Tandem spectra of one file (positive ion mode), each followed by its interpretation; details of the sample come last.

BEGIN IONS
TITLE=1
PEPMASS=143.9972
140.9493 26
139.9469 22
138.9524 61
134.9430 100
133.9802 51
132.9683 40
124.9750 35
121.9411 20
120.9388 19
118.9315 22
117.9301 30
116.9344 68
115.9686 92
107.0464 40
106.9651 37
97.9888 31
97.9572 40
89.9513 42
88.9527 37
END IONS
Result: Reads as inorganic or metal-containing ion. Estimated probability 0.80. It comes off at 127 s.

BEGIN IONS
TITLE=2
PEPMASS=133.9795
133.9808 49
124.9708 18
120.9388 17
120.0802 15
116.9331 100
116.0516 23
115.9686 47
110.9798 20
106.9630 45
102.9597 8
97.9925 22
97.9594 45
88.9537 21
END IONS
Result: Reads as inorganic or metal-containing ion. Estimated probability 0.80. It comes off at 128 s.

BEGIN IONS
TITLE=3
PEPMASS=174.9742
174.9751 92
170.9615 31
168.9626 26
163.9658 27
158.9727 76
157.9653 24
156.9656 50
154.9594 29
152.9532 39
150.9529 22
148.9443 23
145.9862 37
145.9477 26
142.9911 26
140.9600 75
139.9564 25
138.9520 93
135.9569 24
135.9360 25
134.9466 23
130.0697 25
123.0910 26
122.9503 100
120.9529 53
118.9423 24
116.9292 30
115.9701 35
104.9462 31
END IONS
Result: Reads as inorganic or metal-containing ion. Estimated probability 0.80. It comes off at 128 s.

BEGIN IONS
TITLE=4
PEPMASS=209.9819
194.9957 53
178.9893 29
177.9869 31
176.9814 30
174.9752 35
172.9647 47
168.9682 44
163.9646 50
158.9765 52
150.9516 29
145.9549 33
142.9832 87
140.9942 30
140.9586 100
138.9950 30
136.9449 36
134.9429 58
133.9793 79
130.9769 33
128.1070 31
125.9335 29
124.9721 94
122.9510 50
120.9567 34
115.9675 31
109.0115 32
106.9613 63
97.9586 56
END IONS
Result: Reads as inorganic or metal-containing ion. Estimated probability 0.65. It comes off at 130 s.

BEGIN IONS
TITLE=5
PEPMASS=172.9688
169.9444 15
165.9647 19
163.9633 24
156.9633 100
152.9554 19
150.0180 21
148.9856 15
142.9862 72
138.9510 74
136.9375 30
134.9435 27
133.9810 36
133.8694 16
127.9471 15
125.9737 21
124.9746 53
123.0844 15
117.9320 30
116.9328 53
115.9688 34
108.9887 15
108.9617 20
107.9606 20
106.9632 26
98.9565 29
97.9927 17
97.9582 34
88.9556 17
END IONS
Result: Reads as inorganic or metal-containing ion. Estimated probability 0.65. It comes off at 132 s.

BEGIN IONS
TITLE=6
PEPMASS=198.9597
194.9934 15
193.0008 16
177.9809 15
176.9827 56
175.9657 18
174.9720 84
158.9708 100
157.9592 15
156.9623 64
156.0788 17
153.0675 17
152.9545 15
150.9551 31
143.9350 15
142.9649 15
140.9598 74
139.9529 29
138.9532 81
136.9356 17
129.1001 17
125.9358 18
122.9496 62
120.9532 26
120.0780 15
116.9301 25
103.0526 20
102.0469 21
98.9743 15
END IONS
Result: Reads as inorganic or metal-containing ion. Estimated probability 0.80. It comes off at 132 s.

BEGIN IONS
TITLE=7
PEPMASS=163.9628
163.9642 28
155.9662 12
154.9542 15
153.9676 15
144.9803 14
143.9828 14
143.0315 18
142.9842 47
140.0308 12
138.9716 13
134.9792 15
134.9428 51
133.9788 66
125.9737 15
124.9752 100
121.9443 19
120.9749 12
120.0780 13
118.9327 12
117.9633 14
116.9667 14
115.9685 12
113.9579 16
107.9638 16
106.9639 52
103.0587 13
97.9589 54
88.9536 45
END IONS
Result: Reads as inorganic or metal-containing ion. Estimated probability 0.80. It comes off at 134 s.

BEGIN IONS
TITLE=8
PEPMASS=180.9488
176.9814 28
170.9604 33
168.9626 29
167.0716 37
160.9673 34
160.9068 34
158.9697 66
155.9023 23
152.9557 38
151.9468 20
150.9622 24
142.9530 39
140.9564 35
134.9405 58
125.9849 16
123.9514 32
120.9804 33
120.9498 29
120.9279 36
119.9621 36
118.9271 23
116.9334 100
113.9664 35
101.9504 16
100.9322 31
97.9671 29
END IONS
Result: Reads as inorganic or metal-containing ion. Estimated probability 0.65. It comes off at 134 s.

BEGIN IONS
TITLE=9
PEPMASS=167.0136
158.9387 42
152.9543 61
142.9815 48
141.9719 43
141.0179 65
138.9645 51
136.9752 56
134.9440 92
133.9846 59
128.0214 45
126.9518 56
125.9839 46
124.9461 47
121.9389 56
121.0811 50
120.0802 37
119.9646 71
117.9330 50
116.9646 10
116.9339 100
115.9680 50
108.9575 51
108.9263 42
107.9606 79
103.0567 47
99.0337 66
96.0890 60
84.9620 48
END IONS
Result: Reads as inorganic or metal-containing ion. Estimated probability 0.65. It comes off at 134 s.

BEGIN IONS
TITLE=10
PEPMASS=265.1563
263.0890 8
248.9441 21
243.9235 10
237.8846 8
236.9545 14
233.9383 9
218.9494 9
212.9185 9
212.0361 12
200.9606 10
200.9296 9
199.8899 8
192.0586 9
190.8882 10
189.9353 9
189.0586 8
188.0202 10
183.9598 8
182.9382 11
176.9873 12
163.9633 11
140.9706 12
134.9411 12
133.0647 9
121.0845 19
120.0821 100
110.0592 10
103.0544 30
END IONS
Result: Best ion formula, uncertain: C14H21N2O3+. It comes off at 139 s.

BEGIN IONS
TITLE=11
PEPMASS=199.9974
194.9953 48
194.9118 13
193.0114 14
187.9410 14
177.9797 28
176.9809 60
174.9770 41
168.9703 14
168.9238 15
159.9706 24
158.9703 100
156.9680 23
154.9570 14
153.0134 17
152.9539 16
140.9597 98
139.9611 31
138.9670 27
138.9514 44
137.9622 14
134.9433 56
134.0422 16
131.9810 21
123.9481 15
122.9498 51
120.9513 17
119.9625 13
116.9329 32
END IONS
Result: Reads as inorganic or metal-containing ion. This scan alone may not settle the call. Estimated probability 0.75. It comes off at 139 s.

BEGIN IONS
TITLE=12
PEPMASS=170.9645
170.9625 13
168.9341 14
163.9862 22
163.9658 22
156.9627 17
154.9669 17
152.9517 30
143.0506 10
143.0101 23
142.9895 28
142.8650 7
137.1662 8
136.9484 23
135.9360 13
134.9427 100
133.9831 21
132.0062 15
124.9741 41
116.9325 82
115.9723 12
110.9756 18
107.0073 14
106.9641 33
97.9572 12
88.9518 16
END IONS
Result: Reads as inorganic or metal-containing ion. Estimated probability 0.65. It comes off at 141 s.

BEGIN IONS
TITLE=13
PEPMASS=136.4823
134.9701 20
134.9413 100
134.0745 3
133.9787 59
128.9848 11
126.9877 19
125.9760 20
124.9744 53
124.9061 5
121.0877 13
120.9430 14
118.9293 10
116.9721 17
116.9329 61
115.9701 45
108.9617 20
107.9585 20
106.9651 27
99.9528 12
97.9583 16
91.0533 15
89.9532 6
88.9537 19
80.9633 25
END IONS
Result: Reads as inorganic or metal-containing ion. Estimated probability 0.80. It comes off at 142 s.

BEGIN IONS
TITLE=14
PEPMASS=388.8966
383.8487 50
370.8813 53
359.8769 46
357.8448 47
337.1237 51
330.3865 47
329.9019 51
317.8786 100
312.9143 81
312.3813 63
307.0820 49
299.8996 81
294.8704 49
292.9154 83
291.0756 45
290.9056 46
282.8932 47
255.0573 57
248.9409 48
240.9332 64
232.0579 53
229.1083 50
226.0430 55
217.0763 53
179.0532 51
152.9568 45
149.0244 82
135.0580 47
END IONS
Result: Reads as inorganic or metal-containing ion. Estimated probability 0.65. It comes off at 144 s.

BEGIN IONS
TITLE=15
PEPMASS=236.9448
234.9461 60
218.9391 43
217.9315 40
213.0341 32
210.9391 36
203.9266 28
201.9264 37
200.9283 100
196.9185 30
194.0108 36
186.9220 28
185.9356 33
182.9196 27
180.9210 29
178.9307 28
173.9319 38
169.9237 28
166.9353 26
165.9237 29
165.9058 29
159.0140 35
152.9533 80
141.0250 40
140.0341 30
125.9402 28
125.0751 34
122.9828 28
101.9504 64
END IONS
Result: Reads as inorganic or metal-containing ion. Estimated probability 0.65. It comes off at 144 s.

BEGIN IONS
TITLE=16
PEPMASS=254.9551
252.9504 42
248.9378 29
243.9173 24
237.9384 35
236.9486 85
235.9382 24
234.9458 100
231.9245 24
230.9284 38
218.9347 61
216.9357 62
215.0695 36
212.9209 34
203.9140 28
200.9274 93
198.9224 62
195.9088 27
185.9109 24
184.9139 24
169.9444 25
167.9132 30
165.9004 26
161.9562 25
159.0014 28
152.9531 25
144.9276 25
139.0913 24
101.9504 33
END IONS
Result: Reads as inorganic or metal-containing ion. Estimated probability 0.65. It comes off at 144 s.

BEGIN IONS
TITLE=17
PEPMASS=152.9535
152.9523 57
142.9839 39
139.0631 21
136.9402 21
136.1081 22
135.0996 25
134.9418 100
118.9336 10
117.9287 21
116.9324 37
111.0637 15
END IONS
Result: Reads as inorganic or metal-containing ion. Estimated probability 0.80. It comes off at 146 s.

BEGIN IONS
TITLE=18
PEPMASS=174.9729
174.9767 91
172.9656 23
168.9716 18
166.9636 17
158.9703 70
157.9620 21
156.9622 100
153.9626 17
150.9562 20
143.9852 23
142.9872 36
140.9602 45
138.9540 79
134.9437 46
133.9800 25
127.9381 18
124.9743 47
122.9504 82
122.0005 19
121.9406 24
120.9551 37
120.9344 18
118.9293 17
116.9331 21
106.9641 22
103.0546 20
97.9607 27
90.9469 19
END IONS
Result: Reads as inorganic or metal-containing ion. Estimated probability 0.65. It comes off at 149 s.

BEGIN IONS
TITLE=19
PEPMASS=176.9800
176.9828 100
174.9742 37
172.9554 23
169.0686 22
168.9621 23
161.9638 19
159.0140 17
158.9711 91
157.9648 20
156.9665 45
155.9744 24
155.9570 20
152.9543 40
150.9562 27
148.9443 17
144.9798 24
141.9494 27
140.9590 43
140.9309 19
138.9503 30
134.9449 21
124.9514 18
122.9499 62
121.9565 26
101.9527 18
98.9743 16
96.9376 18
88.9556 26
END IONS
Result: Reads as inorganic or metal-containing ion. Estimated probability 0.65. It comes off at 151 s.

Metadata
Organism: Homo sapiens
Acquired on: maXis
Preparation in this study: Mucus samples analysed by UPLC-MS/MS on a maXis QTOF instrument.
Sample metadata: material: lung mucus (sputum)
Project: CF sinusitis samples
